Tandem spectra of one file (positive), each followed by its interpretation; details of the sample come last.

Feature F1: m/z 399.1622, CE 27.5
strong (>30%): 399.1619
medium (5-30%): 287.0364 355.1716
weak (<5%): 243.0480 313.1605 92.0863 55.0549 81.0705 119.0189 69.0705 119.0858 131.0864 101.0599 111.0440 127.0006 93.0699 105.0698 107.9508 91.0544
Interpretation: C17H28NaO9+; most likely C17H28O9 as [M+Na]+. No structure assigned.

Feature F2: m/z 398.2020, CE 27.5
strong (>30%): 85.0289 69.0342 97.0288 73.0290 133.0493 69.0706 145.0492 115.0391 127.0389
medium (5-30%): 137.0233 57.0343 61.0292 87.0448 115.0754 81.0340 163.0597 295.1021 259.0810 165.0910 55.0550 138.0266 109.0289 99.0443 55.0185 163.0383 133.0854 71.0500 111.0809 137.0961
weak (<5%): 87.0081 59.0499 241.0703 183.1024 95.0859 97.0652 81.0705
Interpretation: [M+NH4]+ of C16H28O10; a weak lead is C=C(C)CCOC1OC(COC2OCC(O)C(O)C2O)C(O)C(O)C1O or something close to it. Likely class: Fatty Acyls. (p = 0.52).
Annotated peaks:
  55.0185 C3H3O+
  55.0550 C4H7+
  57.0343 C3H5O+
  59.0499 C3H7O+
  61.0292 C2H5O2+
  69.0342 C4H5O+
  69.0706 C5H9+
  71.0500 C4H7O+
  73.0290 C3H5O2+
  81.0340 C5H5O+
  85.0289 C4H5O2+
  87.0081 C3H3O3+
  87.0448 C4H7O2+
  97.0288 C5H5O2+
  99.0443 C5H7O2+
  109.0289 C6H5O2+
  111.0809 C7H11O+
  115.0391 C5H7O3+
  115.0754 C6H11O2+
  127.0389 C6H7O3+
  133.0493 C5H9O4+
  133.0854 C6H13O3+
  137.0233 C7H5O3+
  137.0961 C9H13O+
  145.0492 C6H9O4+
  163.0383 C9H7O3+
  163.0597 C6H11O5+
  165.0910 C10H13O2+
  295.1021 C11H19O9+

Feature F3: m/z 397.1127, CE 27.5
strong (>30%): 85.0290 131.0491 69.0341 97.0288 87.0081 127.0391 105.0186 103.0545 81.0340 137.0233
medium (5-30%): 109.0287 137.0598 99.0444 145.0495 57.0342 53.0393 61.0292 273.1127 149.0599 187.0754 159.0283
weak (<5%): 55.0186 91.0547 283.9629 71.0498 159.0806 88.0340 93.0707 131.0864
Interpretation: C18H21O10+; most likely C18H20O10 as [M+H]+. No structure assigned. (p = 0.84).
Annotated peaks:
  53.0393 C4H5+
  55.0186 C3H3O+
  57.0342 C3H5O+
  61.0292 C2H5O2+
  69.0341 C4H5O+
  81.0340 C5H5O+
  85.0290 C4H5O2+
  87.0081 C3H3O3+
  91.0547 C7H7+
  97.0288 C5H5O2+
  99.0444 C5H7O2+
  103.0545 C8H7+
  105.0186 C3H5O4+
  109.0287 C6H5O2+
  127.0391 C6H7O3+
  131.0491 C9H7O+
  137.0233 C7H5O3+
  137.0598 C8H9O2+
  145.0495 C6H9O4+
  149.0599 C9H9O2+
  159.0283 C6H7O5+
  187.0754 C12H11O2+
  273.1127 C16H17O4+
Ranked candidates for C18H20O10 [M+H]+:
  O=C(O)CC(=O)OCC1OC(OC(=O)C=Cc2ccccc2)C(O)C(O)C1O (in silico) (19%)
  something else (81%)

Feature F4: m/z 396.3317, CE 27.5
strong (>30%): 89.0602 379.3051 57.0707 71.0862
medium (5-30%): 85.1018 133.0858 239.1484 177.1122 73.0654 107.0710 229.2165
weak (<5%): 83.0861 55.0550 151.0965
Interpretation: [M+NH4]+ of C20H42O6; a weak lead is 2-[2-[2-[2-(2-decoxyethoxy)ethoxy]ethoxy]ethoxy]ethanol, CCCCCCCCCCOCCOCCOCCOCCOCCO or something close to it. Likely class: Organooxygen compounds. (p = 0.52).
Annotated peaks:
  57.0707 C4H9+
  71.0862 C5H11+
  73.0654 C4H9O+
  85.1018 C6H13+
  89.0602 C4H9O2+
  107.0710 C4H11O3+
  133.0858 C6H13O3+
  177.1122 C8H17O4+
  239.1484 C10H23O6+
  379.3051 C20H43O6+ loss of NH3
Ranked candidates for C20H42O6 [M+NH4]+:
  2-[2-[2-[2-(2-decoxyethoxy)ethoxy]ethoxy]ethoxy]ethanol, CCCCCCCCCCOCCOCCOCCOCCOCCO (52%)
  CCCCC(C)CCCCOCCOCCOCCOCCOCCO (6%)
  CCCCCCC(C)CCOCCOCCOCCOCCOCCO (5%)
  CC(C)CCCCCCCOCCOCCOCCOCCOCCO (4%)
  CCCCCC(C)CCCOCCOCCOCCOCCOCCO (4%)
  something else (29%)

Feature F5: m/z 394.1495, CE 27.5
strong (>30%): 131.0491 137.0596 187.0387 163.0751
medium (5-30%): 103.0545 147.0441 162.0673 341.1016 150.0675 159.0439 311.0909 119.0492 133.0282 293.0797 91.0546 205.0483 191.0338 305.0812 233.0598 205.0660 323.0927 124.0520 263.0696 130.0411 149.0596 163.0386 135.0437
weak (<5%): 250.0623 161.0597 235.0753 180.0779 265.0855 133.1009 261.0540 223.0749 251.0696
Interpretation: Ion formula probably C19H24NO8+. (p = 0.81).
Annotated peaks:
  91.0546 C7H7+
  103.0545 C8H7+
  119.0492 C8H7O+
  131.0491 C9H7O+
  133.0282 C8H5O2+
  133.1009 C10H13+
  135.0437 C8H7O2+
  137.0596 C8H9O2+
  147.0441 C9H7O2+
  149.0596 C9H9O2+
  150.0675 C9H10O2+•
  159.0439 C10H7O2+
  161.0597 C10H9O2+
  162.0673 C10H10O2+•
  163.0386 C9H7O3+
  163.0751 C10H11O2+
  187.0387 C11H7O3+
  191.0338 C10H7O4+
  233.0598 C16H9O2+
  235.0753 C16H11O2+
  261.0540 C17H9O3+
  263.0696 C17H11O3+
  265.0855 C17H13O3+
  305.0812 C19H13O4+ loss of H11NO4
  311.0909 C18H15O5+ loss of CH9NO3
  323.0927 C19H15O5+ loss of H9NO3
  341.1016 C19H17O6+ loss of 2 H2O + NH3

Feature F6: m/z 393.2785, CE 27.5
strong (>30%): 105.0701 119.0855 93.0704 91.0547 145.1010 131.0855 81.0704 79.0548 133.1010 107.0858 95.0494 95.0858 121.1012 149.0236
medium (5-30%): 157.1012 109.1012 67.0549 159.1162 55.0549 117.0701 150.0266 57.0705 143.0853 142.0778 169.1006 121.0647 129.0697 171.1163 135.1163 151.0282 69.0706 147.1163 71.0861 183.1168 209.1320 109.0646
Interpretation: C27H37O2+; most likely C27H36O2 as [M+H]+. No structure assigned. Likely class: Prenol lipids. (p = 0.73).
Annotated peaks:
  55.0549 C4H7+
  57.0705 C4H9+
  67.0549 C5H7+
  69.0706 C5H9+
  71.0861 C5H11+
  79.0548 C6H7+
  81.0704 C6H9+
  91.0547 C7H7+
  93.0704 C7H9+
  95.0494 C6H7O+
  95.0858 C7H11+
  105.0701 C8H9+
  107.0858 C8H11+
  109.0646 C7H9O+
  109.1012 C8H13+
  117.0701 C9H9+
  119.0855 C9H11+
  121.0647 C8H9O+
  121.1012 C9H13+
  129.0697 C10H9+
  131.0855 C10H11+
  133.1010 C10H13+
  135.1163 C10H15+
  142.0778 C11H10+•
  143.0853 C11H11+
  145.1010 C11H13+
  147.1163 C11H15+
  157.1012 C12H13+
  159.1162 C12H15+
  169.1006 C13H13+
  171.1163 C13H15+
  183.1168 C14H15+
  209.1320 C16H17+
Ranked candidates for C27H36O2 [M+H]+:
  3-hydroxy-10'-apo-alpha-carotenal, CC(C=CC=O)=CC=CC=C(C)C=CC=C(C)C=CC1C(C)=CC(O)CC1(C)C (37%)
  something else (63%)

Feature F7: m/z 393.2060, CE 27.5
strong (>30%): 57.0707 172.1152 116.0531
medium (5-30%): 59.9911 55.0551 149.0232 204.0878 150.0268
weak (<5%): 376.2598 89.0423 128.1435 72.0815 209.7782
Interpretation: C18H37N2OS3+; most likely C18H36N2OS3 as [M+H]+. No structure assigned. (p = 0.87).
Annotated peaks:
  55.0551 C4H7+
  57.0707 C4H9+
  59.9911 CH2NS+
  116.0531 C5H10NS+
  172.1152 C9H18NS+
  204.0878 C9H18NS2+
Ranked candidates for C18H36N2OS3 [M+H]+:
  CCCCN(CCCC)C(=O)SSC(=S)N(CCCC)CCCC (in silico) (16%)
  CCCCN(CCCC)C(=S)S(=O)C(=S)N(CCCC)CCCC (in silico) (3%)
  something else (81%)

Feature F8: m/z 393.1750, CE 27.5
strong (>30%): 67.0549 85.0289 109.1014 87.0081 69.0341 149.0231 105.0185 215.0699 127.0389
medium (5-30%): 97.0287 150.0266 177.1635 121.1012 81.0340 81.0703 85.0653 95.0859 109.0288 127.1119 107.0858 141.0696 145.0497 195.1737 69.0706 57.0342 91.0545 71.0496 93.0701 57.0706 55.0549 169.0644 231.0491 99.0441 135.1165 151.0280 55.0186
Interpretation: C17H29O10+; most likely C17H28O10 as [M+H]+. No structure assigned. (p = 0.82).
Annotated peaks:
  55.0186 C3H3O+
  55.0549 C4H7+
  57.0342 C3H5O+
  57.0706 C4H9+
  67.0549 C5H7+
  69.0341 C4H5O+
  69.0706 C5H9+
  71.0496 C4H7O+
  81.0340 C5H5O+
  81.0703 C6H9+
  85.0289 C4H5O2+
  85.0653 C5H9O+
  87.0081 C3H3O3+
  91.0545 C7H7+
  93.0701 C7H9+
  95.0859 C7H11+
  97.0287 C5H5O2+
  99.0441 C5H7O2+
  105.0185 C3H5O4+
  107.0858 C8H11+
  109.0288 C6H5O2+
  109.1014 C8H13+
  121.1012 C9H13+
  127.0389 C6H7O3+
  127.1119 C8H15O+
  135.1165 C10H15+
  141.0696 C11H9+
  145.0497 C6H9O4+
  149.0231 C8H5O3+
  169.0644 C12H9O+
  177.1635 C13H21+
  195.1737 C13H23O+
  215.0699 C13H11O3+
  231.0491 C9H11O7+

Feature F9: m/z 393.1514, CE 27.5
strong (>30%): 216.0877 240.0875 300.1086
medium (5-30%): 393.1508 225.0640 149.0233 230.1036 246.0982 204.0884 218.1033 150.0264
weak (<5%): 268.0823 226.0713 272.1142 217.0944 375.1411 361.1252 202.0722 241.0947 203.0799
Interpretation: [M+H]+ of C16H20N6O6; best candidate, uncertain: COC(=O)NC(C(=O)OC)C(O)Cc1c(C)nc2n(C)c3nc[nH]c3c(=O)n12. (p = 0.65).
Annotated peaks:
  149.0233 C8H5O3+
  204.0884 C9H10N5O+
  230.1036 C11H12N5O+
  300.1086 C14H14N5O3+ loss of C2H7NO3
  393.1508 C16H21N6O6+ precursor
Ranked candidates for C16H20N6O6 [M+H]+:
  COC(=O)NC(C(=O)OC)C(O)Cc1c(C)nc2n(C)c3nc[nH]c3c(=O)n12 (65%)
  COC(=O)NC(CC(O)c1c(C)nc2n(C)c3nc[nH]c3c(=O)n12)C(=O)OC (in silico) (3%)
  something else (32%)

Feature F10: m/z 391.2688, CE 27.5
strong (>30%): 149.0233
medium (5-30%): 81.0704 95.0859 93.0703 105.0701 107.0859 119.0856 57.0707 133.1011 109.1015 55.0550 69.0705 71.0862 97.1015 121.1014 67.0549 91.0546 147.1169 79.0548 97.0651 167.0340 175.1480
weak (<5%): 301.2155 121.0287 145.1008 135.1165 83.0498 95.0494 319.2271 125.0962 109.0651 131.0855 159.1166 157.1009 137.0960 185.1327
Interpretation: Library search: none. No formula scored well. Fragments with one fitting formula: 147.1169 C11H15+, 133.1011 C10H13+, 121.1014 C9H13+, 119.0856 C9H11+, 109.1015 C8H13+, 107.0859 C8H11+, 105.0701 C8H9+, 97.1015 C7H13+, 97.0651 C6H9O+, 95.0859 C7H11+, 93.0703 C7H9+, 91.0546 C7H7+, 81.0704 C6H9+, 79.0548 C6H7+.

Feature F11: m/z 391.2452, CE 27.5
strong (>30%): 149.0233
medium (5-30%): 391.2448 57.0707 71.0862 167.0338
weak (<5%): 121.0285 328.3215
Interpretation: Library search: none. Candidate ion formulas, none certain: C21H36NaO5+ (58% of fragment height).

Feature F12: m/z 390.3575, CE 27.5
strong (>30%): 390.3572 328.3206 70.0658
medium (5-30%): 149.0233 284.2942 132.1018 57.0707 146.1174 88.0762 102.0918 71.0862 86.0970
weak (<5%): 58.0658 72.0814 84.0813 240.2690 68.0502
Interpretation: [M+H]+ of C22H47NO4; probably CCCCCCCCCCCCCCN(CCOCCO)CCOCCO or a near isomer. (p = 0.75).
Annotated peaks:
  57.0707 C4H9+
  58.0658 C3H8N+
  70.0658 C4H8N+
  71.0862 C5H11+
  72.0814 C4H10N+
  84.0813 C5H10N+
  86.0970 C5H12N+
  88.0762 C4H10NO+
  102.0918 C5H12NO+
  132.1018 C6H14NO2+
  146.1174 C7H16NO2+
  240.2690 C16H34N+
  284.2942 C18H38NO+
  328.3206 C20H42NO2+ loss of C2H6O2
  390.3572 C22H48NO4+ precursor
Ranked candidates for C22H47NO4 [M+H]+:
  CCCCCCCCCCCCCCN(CCOCCO)CCOCCO (75%)
  something else (25%)

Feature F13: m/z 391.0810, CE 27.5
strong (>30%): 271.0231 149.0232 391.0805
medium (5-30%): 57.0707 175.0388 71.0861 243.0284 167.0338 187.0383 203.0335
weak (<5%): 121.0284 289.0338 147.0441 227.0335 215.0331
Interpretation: C22H15O7+; most likely C22H14O7 as [M+H]+. No structure assigned. (p = 0.73).
Annotated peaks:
  121.0284 C7H5O2+
  149.0232 C8H5O3+
  167.0338 C8H7O4+
  175.0388 C10H7O3+
  187.0383 C11H7O3+
  203.0335 C11H7O4+
  243.0284 C13H7O5+
  391.0805 C22H15O7+ precursor

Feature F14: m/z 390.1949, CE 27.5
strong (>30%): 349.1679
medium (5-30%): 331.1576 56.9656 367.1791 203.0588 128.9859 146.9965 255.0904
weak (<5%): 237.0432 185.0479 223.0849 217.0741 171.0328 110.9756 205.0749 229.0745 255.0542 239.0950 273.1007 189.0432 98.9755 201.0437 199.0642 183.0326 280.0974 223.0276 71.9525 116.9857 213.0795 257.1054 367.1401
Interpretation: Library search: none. No formula scored well.

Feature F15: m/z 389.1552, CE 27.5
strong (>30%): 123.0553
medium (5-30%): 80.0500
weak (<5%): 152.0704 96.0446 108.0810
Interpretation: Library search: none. Candidate ion formulas, none certain: C16H25N2O9+ (95% of fragment height). Under C16H25N2O9+: fragment formulas: 123.0553 C6H7N2O+, 80.0500 C5H6N+.

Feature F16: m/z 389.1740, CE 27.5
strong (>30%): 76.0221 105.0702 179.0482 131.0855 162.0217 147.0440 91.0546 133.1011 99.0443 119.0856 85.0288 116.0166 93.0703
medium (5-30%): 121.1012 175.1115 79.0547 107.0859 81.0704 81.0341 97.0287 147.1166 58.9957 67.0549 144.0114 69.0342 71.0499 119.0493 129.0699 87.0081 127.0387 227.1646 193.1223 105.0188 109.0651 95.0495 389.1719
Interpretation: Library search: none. Candidate ion formulas, none certain: C17H29N2O6S+ (100% of fragment height). Top candidate: [M+H]+ of C17H28N2O6S. Under C17H29N2O6S+: fragments: 227.1646 C13H23O3+, 193.1223 C12H17O2+, 179.0482 C5H11N2O3S+, 175.1115 C12H15O+, 162.0217 C5H8NO3S+, 147.1166 C11H15+, 147.0440 C9H7O2+, 144.0114 C5H6NO2S+, 133.1011 C10H13+, 131.0855 C10H11+, 129.0699 C10H9+, 127.0387 C6H7O3+, 121.1012 C9H13+, 119.0856 C9H11+, 119.0493 C8H7O+, 116.0166 C4H6NOS+, 109.0651 C7H9O+, 107.0859 C8H11+, 105.0702 C8H9+, 105.0188 C3H5O4+, 99.0443 C5H7O2+, 97.0287 C5H5O2+, 95.0495 C6H7O+, 93.0703 C7H9+, 91.0546 C7H7+, 87.0081 C3H3O3+, 85.0288 C4H5O2+, 81.0704 C6H9+, 81.0341 C5H5O+, 79.0547 C6H7+, 76.0221 C2H6NS+, 71.0499 C4H7O+, 69.0342 C4H5O+, 67.0549 C5H7+, 58.9957 C2H3S+.

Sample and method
Source given for the study: Alsophila spinulosa
Instrument: Q Exactive
Dataset: Reference metabolome of Alsophila spinulosa, several tissues, redundant spectra removed
